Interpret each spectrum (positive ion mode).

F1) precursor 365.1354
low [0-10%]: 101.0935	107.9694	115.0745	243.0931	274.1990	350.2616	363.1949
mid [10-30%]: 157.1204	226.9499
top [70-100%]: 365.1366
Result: Best ion formula, uncertain: C20H22NaO5+. Elutes at 466 s.

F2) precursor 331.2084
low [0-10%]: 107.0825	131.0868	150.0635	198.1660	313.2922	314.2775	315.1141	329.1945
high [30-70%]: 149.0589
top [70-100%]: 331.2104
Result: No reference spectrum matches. Formula: undetermined. Elutes at 463 s.

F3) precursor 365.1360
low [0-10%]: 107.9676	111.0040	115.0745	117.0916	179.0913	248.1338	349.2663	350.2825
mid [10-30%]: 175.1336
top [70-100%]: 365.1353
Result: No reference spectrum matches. Formula: undetermined. Fragments with one fitting formula: 117.0916 C6H13O2+. Elutes at 451 s.

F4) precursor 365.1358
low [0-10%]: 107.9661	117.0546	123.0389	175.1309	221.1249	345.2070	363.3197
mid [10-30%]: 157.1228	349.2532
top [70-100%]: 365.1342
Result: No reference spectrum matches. Formula: undetermined. Fragments with one fitting formula: 157.1228 C9H17O2+, 117.0546 C5H9O3+. Elutes at 448 s.

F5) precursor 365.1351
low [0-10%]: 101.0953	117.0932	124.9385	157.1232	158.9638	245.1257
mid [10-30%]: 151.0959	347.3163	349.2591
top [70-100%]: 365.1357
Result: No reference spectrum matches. Formula: undetermined. Fragments with one fitting formula: 157.1232 C9H17O2+. Elutes at 458 s.

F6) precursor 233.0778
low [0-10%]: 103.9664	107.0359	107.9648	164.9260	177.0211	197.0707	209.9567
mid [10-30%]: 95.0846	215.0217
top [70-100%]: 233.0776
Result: Best ion formula, uncertain: C11H14NaO4+. A better scan would help confirm this. Elutes at 456 s.

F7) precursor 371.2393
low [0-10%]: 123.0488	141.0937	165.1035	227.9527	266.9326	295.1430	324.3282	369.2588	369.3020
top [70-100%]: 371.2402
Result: Best ion formula, uncertain: C18H36NaO6+. This ion alone may not settle the call. Elutes at 415 s.

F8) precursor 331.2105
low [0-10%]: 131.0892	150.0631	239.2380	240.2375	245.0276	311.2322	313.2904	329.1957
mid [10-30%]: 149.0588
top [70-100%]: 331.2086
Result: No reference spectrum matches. Formula: undetermined. Elutes at 453 s.

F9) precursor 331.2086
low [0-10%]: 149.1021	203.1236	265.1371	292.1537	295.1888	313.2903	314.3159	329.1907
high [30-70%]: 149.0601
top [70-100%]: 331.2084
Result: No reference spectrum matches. Formula: undetermined. Neutral losses: 2 H2O to 295.1888. Elutes at 482 s.

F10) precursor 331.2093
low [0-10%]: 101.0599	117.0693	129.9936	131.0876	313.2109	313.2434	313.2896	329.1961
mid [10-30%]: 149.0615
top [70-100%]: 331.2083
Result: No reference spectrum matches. Formula: undetermined. Fragments with one fitting formula: 117.0693 C9H9+. Elutes at 481 s.

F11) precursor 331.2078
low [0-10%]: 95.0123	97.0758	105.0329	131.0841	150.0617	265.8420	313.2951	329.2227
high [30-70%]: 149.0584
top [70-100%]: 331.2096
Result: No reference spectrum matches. Formula: undetermined. Fragments with one fitting formula: 97.0758 C5H9N2+, 95.0123 C5H3O2+. Elutes at 437 s.

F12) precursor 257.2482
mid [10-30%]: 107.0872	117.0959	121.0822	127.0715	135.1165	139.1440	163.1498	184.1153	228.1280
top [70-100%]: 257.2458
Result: Composition C16H33O2+; not identified further. A better scan would help confirm this. Elutes at 475 s.

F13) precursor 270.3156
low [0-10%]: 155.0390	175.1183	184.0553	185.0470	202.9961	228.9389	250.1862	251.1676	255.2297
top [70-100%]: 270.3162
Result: Best ion formula, uncertain: C18H40N+. Elutes at 411 s.

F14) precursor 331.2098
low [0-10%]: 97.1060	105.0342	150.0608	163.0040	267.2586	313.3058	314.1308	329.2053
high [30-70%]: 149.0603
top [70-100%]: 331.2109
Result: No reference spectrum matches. Formula candidates: C17H31O6+ 0.20. Elutes at 439 s.

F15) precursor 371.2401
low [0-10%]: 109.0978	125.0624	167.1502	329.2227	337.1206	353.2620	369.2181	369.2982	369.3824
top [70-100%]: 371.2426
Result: Composition C18H36NaO6+; not identified further. This ion alone may not settle the call. Elutes at 417 s.

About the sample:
Instrument: maXis
Run type: blank
Data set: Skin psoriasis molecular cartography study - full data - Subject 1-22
